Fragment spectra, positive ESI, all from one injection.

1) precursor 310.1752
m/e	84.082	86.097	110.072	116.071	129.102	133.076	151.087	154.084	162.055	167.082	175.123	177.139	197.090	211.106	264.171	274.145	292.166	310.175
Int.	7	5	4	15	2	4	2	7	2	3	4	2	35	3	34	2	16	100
ion	C5H10N+	C5H12N+	C5H8N3+	C5H10NO2+	C6H13N2O+	C8H9N2+	C8H11N2O+	C6H13NNaO2+	C9H8NO2+	C8H11N2O2+	C11H15N2+	C11H17N2+	C7H14N2NaO3+	C8H16N2NaO3+	-	-	-	C13H25N3NaO4+ (precursor)
Assignment: C13H25N3NaO4+; most likely C13H25N3O4 as [M+Na]+. No structure assigned. (p = 0.84). Observed at 3.0 min.

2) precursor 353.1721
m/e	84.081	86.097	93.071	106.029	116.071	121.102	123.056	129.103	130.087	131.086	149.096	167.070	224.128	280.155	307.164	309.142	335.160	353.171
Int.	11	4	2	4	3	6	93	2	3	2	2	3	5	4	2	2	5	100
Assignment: Candidate ion formulas, none certain: C17H25N2O6+ (90% of fragment height). Top candidate: [M+H]+ of C17H24N2O6. Under C17H25N2O6+: peaks explained: 335.160 C17H23N2O5+, 224.128 C12H18NO3+, 123.056 C6H7N2O+, 121.102 C9H13+, 106.029 C6H4NO+, 86.097 C5H12N+, 84.081 C5H10N+. Observed at 3.1 min.

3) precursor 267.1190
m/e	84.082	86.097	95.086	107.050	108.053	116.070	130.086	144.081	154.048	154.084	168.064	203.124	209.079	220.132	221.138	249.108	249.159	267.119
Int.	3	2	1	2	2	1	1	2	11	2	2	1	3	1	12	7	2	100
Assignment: Neutral losses: H2O to 249.108. By mass alone: 116.070 C5H10NO2+, 95.086 C7H11+. Observed at 3.1 min.

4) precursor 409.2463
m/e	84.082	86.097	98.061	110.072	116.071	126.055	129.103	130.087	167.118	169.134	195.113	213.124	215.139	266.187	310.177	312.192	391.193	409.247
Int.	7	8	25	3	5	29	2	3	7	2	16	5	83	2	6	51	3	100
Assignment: By mass alone: 126.055 C6H8NO2+, 116.071 C5H10NO2+, 98.061 C5H8NO+, 86.097 C5H12N+, 84.082 C5H10N+. Candidate ion formulas, none certain: C20H33N4O5+ (95% of fragment height). Observed at 3.1 min.

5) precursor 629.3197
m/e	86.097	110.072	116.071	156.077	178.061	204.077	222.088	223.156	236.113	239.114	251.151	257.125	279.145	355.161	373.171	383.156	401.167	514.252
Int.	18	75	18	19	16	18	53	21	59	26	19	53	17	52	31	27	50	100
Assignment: By mass alone: 156.077 C6H10N3O2+, 116.071 C5H10NO2+, 86.097 C5H12N+. Commonly read as 86.097 (leucine or isoleucine immonium), though other structures fit. Observed at 3.1 min.

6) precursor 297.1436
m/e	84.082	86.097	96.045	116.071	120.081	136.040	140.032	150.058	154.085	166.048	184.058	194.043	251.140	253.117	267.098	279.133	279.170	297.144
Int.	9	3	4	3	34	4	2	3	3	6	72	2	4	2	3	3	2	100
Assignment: Tentative composition C14H21N2O5+. The call may need more than this one scan. Observed at 3.1 min.

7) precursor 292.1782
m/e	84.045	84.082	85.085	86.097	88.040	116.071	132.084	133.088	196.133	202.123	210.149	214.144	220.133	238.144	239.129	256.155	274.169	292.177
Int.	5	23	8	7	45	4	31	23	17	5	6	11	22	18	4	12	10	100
ion	C4H6NO+	C5H10N+	-	C5H12N+	C3H6NO2+	C5H10NO2+	-	C9H11N+•	C11H18NO2+	C13H16NO+	C12H20NO2+	C11H20NO3+	C13H18NO2+	C13H20NO3+	C13H19O4+	C13H22NO4+	-	C13H26NO6+ (precursor)
Assignment: Tentative composition C13H26NO6+. (p = 0.61). Observed at 3.1 min.

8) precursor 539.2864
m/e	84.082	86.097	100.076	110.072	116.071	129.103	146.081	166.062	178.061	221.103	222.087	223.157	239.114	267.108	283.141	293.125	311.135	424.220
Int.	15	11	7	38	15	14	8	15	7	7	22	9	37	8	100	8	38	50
ion	C5H10N+	C5H12N+	C5H10NO+	C5H8N3+	C5H10NO2+	C6H13N2O+	C6H12NO3+	C7H8N3O2+	C8H8N3O2+	-	C10H12N3O3+	C11H19N4O+	-	C10H19O8+	-	-	C13H19N4O5+	C19H30N5O6+
Assignment: Tentative composition C24H39N6O8+. (p = 0.59). Observed at 3.1 min.

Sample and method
Source: Mus musculus
Mass spectrometer: Q Exactive
Study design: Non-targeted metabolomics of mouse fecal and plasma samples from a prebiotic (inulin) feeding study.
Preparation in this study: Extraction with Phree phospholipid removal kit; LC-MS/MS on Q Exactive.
Material: feces
Treatment: inulin prebiotic
Extract: Phree phospholipid removal kit
Dataset: Plasma and Fecal Samples
